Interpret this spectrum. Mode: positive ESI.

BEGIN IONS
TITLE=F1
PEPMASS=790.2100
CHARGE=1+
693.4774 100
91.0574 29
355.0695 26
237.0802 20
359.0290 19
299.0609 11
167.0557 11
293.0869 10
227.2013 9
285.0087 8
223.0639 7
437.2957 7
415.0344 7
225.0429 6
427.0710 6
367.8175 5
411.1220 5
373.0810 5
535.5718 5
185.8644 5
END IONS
Likely siloxane background ion. This scan alone may not settle the call. (p = 0.93). It comes off at 12.1 min.

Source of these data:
Source given for the study: environmental samples
Acquired on: Q Exactive
Preparation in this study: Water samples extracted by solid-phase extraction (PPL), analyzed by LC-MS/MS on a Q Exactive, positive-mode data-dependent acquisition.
Extract: solid-phase extraction (PPL)
Material: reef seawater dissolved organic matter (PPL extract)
Setting: coral reef, Moorea
Title: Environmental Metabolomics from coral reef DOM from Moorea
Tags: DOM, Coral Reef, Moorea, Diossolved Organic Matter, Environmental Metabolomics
